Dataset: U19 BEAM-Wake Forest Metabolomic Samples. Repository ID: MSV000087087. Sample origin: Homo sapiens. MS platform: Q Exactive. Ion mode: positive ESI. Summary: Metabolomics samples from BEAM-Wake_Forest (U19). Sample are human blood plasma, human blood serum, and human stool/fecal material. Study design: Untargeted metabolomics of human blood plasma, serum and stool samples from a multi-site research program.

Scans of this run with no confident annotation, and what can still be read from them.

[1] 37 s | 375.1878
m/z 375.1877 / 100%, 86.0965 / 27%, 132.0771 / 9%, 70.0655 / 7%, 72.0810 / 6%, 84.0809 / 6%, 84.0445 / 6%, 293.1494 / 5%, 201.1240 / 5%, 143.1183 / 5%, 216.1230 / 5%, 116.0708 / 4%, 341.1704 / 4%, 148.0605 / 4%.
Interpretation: Ion C15H27N4O7+, likely [M+H]+ of C15H26N4O7; structure open. This scan alone may not settle the call.
Peak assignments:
  375.1877: precursor
  216.1230: C10H18NO4+
  201.1240: C9H17N2O3+
  148.0605: C5H10NO4+
  143.1183: C7H15N2O+
  132.0771: C4H10N3O2+
  116.0708: C5H10NO2+
  86.0965: C5H12N+
  84.0809: C5H10N+
  84.0445: C4H6NO+
  72.0810: C4H10N+
  70.0655: C4H8N+

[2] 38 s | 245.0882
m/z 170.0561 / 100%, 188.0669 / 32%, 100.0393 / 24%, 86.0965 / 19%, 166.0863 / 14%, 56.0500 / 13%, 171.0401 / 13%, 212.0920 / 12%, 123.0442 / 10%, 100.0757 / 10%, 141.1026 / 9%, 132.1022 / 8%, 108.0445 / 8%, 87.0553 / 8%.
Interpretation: Ion C8H13N4O5+, likely [M+H]+ of C8H12N4O5; structure open. Class: Carboxylic acids and derivatives.
Peak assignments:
  188.0669: C6H10N3O4+ (loss of C2H3NO)
  171.0401: C6H7N2O4+ (loss of C2H6N2O)
  170.0561: C6H8N3O3+ (loss of C2H5NO2)
  141.1026: C7H13N2O+
  108.0445: C6H6NO+
  100.0757: C5H10NO+
  100.0393: C4H6NO2+
  87.0553: C3H7N2O+
  86.0965: C5H12N+
  56.0500: C3H6N+

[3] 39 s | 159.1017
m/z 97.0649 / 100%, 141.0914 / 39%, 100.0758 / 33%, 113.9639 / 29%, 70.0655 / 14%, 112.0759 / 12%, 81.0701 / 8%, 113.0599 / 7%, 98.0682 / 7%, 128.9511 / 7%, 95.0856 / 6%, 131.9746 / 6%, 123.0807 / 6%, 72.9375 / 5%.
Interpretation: Mass differences fit H2O to 141.0914. By mass alone: 141.0914 C8H13O2+, 113.0599 C6H9O2+, 112.0759 C6H10NO+, 100.0758 C5H10NO+, 97.0649 C6H9O+, 95.0856 C7H11+, 81.0701 C6H9+.

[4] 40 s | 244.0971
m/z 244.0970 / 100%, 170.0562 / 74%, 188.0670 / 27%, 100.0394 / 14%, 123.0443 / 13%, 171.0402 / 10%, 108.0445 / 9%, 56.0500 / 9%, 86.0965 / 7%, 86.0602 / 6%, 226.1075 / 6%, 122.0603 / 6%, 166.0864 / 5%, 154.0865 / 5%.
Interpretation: Composition C14H14NO3+; not identified further. This scan alone may not settle the call.

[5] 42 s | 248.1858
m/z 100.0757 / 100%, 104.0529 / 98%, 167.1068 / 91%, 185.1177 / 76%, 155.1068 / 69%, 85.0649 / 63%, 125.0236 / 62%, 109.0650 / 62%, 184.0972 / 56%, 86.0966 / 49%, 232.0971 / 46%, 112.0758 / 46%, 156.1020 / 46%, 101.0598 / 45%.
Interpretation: Best ion formula, uncertain: C12H26NO4+.
Peak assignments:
  185.1177: C10H17O3+ (loss of C2H9NO)
  167.1068: C10H15O2+ (loss of C2H11NO2)
  155.1068: C9H15O2+ (loss of C3H11NO2)
  109.0650: C7H9O+
  101.0598: C5H9O2+
  85.0649: C5H9O+

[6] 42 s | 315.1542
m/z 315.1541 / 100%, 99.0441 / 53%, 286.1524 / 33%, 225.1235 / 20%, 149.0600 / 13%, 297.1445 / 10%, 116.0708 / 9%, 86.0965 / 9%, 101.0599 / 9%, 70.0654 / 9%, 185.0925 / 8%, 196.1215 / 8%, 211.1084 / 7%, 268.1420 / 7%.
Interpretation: Best ion formula, uncertain: C14H23N2O6+. This scan alone may not settle the call.
Peak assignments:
  315.1541: precursor
  297.1445: C14H21N2O5+ (loss of H2O)
  286.1524: C13H22N2O5+•
  268.1420: C13H20N2O4+•
  225.1235: C11H17N2O3+ (loss of C3H6O3)
  211.1084: C10H15N2O3+
  196.1215: C10H16N2O2+•
  185.0925: C8H13N2O3+
  149.0600: C9H9O2+
  116.0708: C5H10NO2+
  101.0599: C5H9O2+
  99.0441: C5H7O2+
  86.0965: C5H12N+
  70.0654: C4H8N+

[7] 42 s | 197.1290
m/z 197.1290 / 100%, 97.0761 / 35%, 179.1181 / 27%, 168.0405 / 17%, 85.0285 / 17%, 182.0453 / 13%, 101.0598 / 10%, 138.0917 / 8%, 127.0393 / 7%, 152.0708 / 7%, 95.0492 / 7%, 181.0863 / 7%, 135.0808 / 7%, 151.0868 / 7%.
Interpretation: Mass differences fit H2O to 179.1181, C2H7N to 152.0708, C2H6O to 151.0868. By mass alone: 152.0708 C8H10NO2+, 151.0868 C8H11N2O+, 138.0917 C8H12NO+, 135.0808 C9H11O+, 101.0598 C5H9O2+, 97.0761 C5H9N2+, 95.0492 C6H7O+, 85.0285 C4H5O2+.

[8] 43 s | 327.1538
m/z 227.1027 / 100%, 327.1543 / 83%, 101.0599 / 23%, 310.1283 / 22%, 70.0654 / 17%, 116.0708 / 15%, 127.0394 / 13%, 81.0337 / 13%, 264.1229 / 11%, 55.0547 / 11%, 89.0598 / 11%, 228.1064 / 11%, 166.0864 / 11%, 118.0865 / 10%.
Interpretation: Best ion formula, uncertain: C15H23N2O6+.
Peak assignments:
  327.1543: precursor
  310.1283: C15H20NO6+ (loss of NH3)
  264.1229: C14H18NO4+ (loss of CH5NO2)
  227.1027: C10H15N2O4+
  166.0864: C9H12NO2+
  127.0394: C6H7O3+
  118.0865: C5H12NO2+
  116.0708: C5H10NO2+
  101.0599: C5H9O2+
  89.0598: C4H9O2+
  81.0337: C5H5O+
  70.0654: C4H8N+
  55.0547: C4H7+

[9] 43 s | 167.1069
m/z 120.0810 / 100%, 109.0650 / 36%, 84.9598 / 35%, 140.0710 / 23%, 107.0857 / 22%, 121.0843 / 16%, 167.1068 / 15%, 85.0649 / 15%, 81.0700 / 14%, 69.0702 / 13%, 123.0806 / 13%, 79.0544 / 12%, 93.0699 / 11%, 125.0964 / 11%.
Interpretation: Mass differences fit C2H2O to 125.0964, C2H4O2 to 107.0857. By mass alone: 125.0964 C8H13O+, 123.0806 C8H11O+, 120.0810 C8H10N+, 109.0650 C7H9O+, 107.0857 C8H11+, 93.0699 C7H9+, 85.0649 C5H9O+, 81.0700 C6H9+, 79.0544 C6H7+, 69.0702 C5H9+. Commonly read as 120.0810 (phenylalanine immonium), though other structures fit.

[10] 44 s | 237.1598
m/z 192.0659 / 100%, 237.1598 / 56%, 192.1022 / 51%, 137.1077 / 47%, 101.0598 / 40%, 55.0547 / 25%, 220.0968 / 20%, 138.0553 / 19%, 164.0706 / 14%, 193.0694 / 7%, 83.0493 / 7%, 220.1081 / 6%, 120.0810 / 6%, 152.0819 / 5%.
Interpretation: Best ion formula, uncertain: C13H21N2O2+.
Peak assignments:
  237.1598: precursor
  192.1022: C11H14NO2+ (loss of C2H7N)
  164.0706: C9H10NO2+ (loss of C4H11N)
  138.0553: C7H8NO2+ (loss of C6H13N)
  137.1077: C8H13N2+
  120.0810: C8H10N+
  101.0598: C5H9O2+
  83.0493: C5H7O+
  55.0547: C4H7+

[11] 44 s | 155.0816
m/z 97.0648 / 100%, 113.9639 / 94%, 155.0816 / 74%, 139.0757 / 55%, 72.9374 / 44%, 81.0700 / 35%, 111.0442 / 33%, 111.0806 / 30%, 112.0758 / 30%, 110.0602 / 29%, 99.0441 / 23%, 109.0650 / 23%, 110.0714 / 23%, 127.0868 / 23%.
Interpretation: Ion C7H11N2O2+, likely [M+H]+ of C7H10N2O2; structure open.
Peak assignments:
  155.0816: precursor
  127.0868: C6H11N2O+ (loss of CO)
  112.0758: C6H10NO+ (loss of HNCO)
  111.0442: C6H7O2+ (loss of CH4N2)
  110.0602: C6H8NO+ (loss of CH3NO)
  99.0441: C5H7O2+ (loss of C2H4N2)
  97.0648: C6H9O+ (loss of CH2N2O)
  81.0700: C6H9+ (loss of CH2N2O2)

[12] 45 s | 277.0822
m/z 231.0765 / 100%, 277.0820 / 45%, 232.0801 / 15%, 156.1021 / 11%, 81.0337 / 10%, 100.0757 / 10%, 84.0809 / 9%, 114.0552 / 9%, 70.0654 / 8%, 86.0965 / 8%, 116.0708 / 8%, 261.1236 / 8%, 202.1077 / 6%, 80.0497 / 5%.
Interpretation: Best ion formula, uncertain: C13H13N2O5+. This scan alone may not settle the call.
Peak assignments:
  277.0820: precursor
  231.0765: C12H11N2O3+ (loss of CH2O2)
  114.0552: C5H8NO2+
  81.0337: C5H5O+
  80.0497: C5H6N+
  70.0654: C4H8N+

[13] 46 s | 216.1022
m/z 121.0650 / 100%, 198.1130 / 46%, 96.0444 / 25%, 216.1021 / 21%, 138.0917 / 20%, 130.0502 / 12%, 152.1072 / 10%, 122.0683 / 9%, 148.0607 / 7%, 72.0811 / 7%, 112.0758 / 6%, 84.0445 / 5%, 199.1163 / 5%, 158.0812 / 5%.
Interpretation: Best ion formula, uncertain: C13H14NO2+.
Peak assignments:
  216.1021: precursor
  121.0650: C8H9O+ (loss of C5H5NO)
  112.0758: C6H10NO+
  96.0444: C5H6NO+
  84.0445: C4H6NO+

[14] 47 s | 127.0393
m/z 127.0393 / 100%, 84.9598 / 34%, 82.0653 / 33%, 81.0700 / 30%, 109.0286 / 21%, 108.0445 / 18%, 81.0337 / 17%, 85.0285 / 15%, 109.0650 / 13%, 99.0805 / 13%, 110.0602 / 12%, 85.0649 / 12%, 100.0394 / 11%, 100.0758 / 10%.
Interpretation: Mass differences fit H2O to 109.0286, C2H2O to 85.0285, CH2O2 to 81.0337. By mass alone: 109.0286 C6H5O2+, 85.0285 C4H5O2+, 81.0337 C5H5O+.

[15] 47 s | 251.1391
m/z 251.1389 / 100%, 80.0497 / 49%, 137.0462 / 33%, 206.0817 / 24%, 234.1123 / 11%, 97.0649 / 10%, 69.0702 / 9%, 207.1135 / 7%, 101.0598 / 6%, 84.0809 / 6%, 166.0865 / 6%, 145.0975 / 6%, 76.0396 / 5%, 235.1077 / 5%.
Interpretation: Best ion formula, uncertain: C13H19N2O3+.
Peak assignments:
  251.1389: precursor
  235.1077: C12H15N2O3+ (loss of CH4)
  234.1123: C13H16NO3+ (loss of NH3)
  207.1135: C11H15N2O2+ (loss of C2H4O)
  206.0817: C11H12NO3+ (loss of C2H7N)
  166.0865: C9H12NO2+ (loss of C4H7NO)
  145.0975: C6H13N2O2+
  101.0598: C5H9O2+
  97.0649: C6H9O+
  84.0809: C5H10N+
  80.0497: C5H6N+
  76.0396: C2H6NO2+
  69.0702: C5H9+

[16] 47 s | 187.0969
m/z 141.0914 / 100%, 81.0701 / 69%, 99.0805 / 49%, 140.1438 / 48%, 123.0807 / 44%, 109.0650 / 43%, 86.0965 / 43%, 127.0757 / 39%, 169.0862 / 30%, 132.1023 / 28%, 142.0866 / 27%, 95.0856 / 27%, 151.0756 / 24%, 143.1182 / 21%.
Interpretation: Mass differences fit H2O to 169.0862, CH2O2 to 141.0914, C2H4O2 to 127.0757, CH2O2 + H2O to 123.0807. By mass alone: 142.0866 C7H12NO2+, 141.0914 C8H13O2+, 127.0757 C7H11O2+, 123.0807 C8H11O+, 109.0650 C7H9O+, 99.0805 C6H11O+, 95.0856 C7H11+, 81.0701 C6H9+.

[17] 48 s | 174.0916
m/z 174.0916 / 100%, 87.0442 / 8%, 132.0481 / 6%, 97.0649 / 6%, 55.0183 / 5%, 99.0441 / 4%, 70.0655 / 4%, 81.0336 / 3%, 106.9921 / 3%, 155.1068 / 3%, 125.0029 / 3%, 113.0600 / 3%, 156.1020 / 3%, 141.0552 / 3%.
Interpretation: By mass alone: 81.0336 C5H5O+, 55.0183 C3H3O+.

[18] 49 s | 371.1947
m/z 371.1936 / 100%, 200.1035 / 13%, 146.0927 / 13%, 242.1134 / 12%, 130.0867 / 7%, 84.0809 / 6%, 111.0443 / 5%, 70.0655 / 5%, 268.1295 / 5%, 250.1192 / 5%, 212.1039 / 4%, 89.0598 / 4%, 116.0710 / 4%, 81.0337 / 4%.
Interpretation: Best ion formula, uncertain: C16H27N4O6+.
Peak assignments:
  371.1936: precursor
  268.1295: C12H18N3O4+
  250.1192: C12H16N3O3+
  242.1134: C10H16N3O4+
  212.1039: C9H14N3O3+
  200.1035: C8H14N3O3+
  146.0927: C5H12N3O2+
  130.0867: C6H12NO2+
  116.0710: C5H10NO2+
  111.0443: C6H7O2+
  89.0598: C4H9O2+
  84.0809: C5H10N+
  81.0337: C5H5O+
  70.0655: C4H8N+

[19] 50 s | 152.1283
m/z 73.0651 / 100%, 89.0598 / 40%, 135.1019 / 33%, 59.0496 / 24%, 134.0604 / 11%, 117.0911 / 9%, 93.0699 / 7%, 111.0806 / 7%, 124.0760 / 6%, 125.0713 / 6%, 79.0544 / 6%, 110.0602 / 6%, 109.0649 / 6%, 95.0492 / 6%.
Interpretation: [M+NH4]+ of C6H14O3; best candidate, uncertain: 2-(2-Ethoxyethoxy)ethanol, CCOCCOCCO. Class: Organooxygen compounds.
Possible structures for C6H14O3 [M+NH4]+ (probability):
  2-(2-Ethoxyethoxy)ethanol, CCOCCOCCO (0.69)
  something else (0.31)
Peak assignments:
  135.1019: C6H15O3+ (loss of NH3)
  117.0911: C6H13O2+ (loss of H2O + NH3)
  89.0598: C4H9O2+ (loss of C2H9NO)
  73.0651: C4H9O+ (loss of C2H9NO2)
  59.0496: C3H7O+ (loss of C3H11NO2)

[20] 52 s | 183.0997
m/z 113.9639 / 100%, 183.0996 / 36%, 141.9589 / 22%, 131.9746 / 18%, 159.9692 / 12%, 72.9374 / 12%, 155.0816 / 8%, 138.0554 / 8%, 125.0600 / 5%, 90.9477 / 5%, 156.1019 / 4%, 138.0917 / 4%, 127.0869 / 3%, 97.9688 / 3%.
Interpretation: Reads as inorganic or metal-containing ion.

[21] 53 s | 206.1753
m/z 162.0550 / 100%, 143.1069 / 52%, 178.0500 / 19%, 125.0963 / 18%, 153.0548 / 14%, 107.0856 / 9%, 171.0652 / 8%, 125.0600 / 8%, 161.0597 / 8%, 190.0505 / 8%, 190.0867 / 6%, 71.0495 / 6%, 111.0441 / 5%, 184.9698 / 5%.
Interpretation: Ion C10H24NO3+, likely [M+NH4]+ of C10H20O3; structure open.

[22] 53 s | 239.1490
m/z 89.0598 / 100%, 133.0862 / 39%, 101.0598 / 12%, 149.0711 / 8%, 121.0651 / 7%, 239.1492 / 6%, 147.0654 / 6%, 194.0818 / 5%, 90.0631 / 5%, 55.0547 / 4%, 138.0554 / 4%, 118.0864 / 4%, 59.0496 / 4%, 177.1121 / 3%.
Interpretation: Tentatively pentaethylene glycol, OCCOCCOCCOCCOCCO or a related isomer (C10H22O6, [M+H]+). Class: Organooxygen compounds.
Possible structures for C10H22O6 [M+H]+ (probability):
  pentaethylene glycol, OCCOCCOCCOCCOCCO (0.47)
  something else (0.53)
Peak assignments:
  239.1492: precursor
  133.0862: C6H13O3+
  121.0651: C8H9O+
  101.0598: C5H9O2+
  89.0598: C4H9O2+
  55.0547: C4H7+

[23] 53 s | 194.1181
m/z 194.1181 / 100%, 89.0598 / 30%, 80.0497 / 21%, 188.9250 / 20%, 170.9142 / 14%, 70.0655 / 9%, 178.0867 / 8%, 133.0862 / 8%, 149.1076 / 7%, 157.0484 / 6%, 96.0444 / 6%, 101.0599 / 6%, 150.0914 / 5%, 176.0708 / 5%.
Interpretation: Best ion formula, uncertain: C11H16NO2+. This scan alone may not settle the call.
Possible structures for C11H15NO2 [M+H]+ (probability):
  N,N-Dimethyl-phenylalanine, CN(C)C(Cc1ccccc1)C(=O)O (0.12)
  something else (0.88)
Peak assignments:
  194.1181: precursor
  178.0867: C10H12NO2+ (loss of CH4)
  150.0914: C9H12NO+ (loss of C2H4O)
  101.0599: C5H9O2+ (loss of C6H7N)
  96.0444: C5H6NO+ (loss of C6H10O)
  80.0497: C5H6N+
  70.0655: C4H8N+

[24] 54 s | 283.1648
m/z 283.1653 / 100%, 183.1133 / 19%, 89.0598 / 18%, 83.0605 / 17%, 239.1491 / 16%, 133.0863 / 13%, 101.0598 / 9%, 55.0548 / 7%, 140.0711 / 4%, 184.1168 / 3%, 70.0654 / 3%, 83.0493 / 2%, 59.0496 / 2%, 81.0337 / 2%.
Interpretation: Best ion formula, uncertain: C14H23N2O4+. Another ion of the same compound would help confirm this.
Peak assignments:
  283.1653: precursor
  183.1133: C9H15N2O2+
  140.0711: C7H10NO2+
  101.0598: C5H9O2+
  83.0605: C4H7N2+
  83.0493: C5H7O+
  81.0337: C5H5O+
  70.0654: C4H8N+
  59.0496: C3H7O+
  55.0548: C4H7+

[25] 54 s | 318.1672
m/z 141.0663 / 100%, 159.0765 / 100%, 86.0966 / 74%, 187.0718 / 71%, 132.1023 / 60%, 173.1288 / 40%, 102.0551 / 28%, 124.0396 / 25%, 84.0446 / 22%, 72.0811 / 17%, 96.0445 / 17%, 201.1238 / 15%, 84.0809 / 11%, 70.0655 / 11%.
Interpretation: Tentatively Gly-Glu-Leu, CC(C)CC(NC(=O)C(CCC(=O)O)NC(=O)CN)C(=O)O or a related isomer (C13H23N3O6, [M+H]+).
Possible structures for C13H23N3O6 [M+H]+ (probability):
  Gly-Glu-Leu, CC(C)CC(NC(=O)C(CCC(=O)O)NC(=O)CN)C(=O)O (0.33)
  Gly-Glu-Ile, CCC(C)C(NC(=O)C(CCC(=O)O)NC(=O)CN)C(=O)O (0.09)
  something else (0.58)
Peak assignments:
  201.1238: C9H17N2O3+
  187.0718: C7H11N2O4+
  173.1288: C8H17N2O2+
  159.0765: C6H11N2O3+
  141.0663: C6H9N2O2+
  132.1023: C6H14NO2+
  124.0396: C6H6NO2+
  102.0551: C4H8NO2+
  96.0445: C5H6NO+
  86.0966: C5H12N+
  84.0809: C5H10N+
  84.0446: C4H6NO+
  72.0811: C4H10N+
  70.0655: C4H8N+

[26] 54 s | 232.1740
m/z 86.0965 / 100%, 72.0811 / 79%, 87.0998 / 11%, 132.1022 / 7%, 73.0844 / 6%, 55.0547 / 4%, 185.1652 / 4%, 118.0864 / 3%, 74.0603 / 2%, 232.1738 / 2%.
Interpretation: Tentatively ValylIsoleucine, CCC(C)C(NC(=O)C(N)C(C)C)C(=O)O or a related isomer (C11H22N2O3, [M+H]+). Class: Carboxylic acids and derivatives. What was isolated is the M+1 isotope of that ion.

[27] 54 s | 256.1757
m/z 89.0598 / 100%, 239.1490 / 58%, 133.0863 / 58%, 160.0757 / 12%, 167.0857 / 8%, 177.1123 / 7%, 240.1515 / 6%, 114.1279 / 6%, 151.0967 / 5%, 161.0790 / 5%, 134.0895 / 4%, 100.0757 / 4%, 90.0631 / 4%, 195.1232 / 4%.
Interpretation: Likely pentaethylene glycol, OCCOCCOCCOCCOCCO (C10H22O6, [M+NH4]+). Class: Organooxygen compounds.
Possible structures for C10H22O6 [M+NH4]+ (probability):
  pentaethylene glycol, OCCOCCOCCOCCOCCO (0.89)
  something else (0.11)
Peak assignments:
  239.1490: C10H23O6+ (loss of NH3)
  177.1123: C8H17O4+ (*CCOCCOCCOCCO)
  151.0967: C6H15O4+ (*OCCOCCOCCO)
  133.0863: C6H13O3+ (*CCOCCOCCO)
  89.0598: C4H9O2+ (*CCOCCO)

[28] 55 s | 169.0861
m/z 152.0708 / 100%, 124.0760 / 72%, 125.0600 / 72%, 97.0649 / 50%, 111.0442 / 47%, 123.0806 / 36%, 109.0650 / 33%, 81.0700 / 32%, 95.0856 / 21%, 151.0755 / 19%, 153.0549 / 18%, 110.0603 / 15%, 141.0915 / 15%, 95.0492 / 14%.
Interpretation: Ion C9H13O3+, likely [M+H]+ of C9H12O3; structure open.
Peak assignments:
  153.0549: C8H9O3+ (loss of CH4)
  151.0755: C9H11O2+ (loss of H2O)
  141.0915: C8H13O2+ (loss of CO)
  125.0600: C7H9O2+ (loss of C2H4O)
  123.0806: C8H11O+ (loss of CH2O2)
  111.0442: C6H7O2+ (loss of C3H6O)
  109.0650: C7H9O+ (loss of C2H4O2)
  97.0649: C6H9O+ (loss of C3H4O2)
  95.0856: C7H11+ (loss of C2H2O3)
  95.0492: C6H7O+ (loss of C3H6O2)
  81.0700: C6H9+ (loss of C3H4O3)

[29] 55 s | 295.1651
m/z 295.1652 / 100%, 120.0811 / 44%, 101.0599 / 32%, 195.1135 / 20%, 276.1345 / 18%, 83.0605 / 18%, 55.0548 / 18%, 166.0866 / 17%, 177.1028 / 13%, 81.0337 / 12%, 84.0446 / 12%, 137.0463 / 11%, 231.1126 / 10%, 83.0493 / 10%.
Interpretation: Ion C15H23N2O4+, likely [M+H]+ of C15H22N2O4; structure open.
Peak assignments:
  295.1652: precursor
  231.1126: C13H15N2O2+ (loss of C2H8O2)
  195.1135: C10H15N2O2+
  177.1028: C10H13N2O+
  166.0866: C9H12NO2+
  120.0811: C8H10N+
  101.0599: C5H9O2+
  84.0446: C4H6NO+
  83.0605: C4H7N2+
  83.0493: C5H7O+
  81.0337: C5H5O+
  55.0548: C4H7+
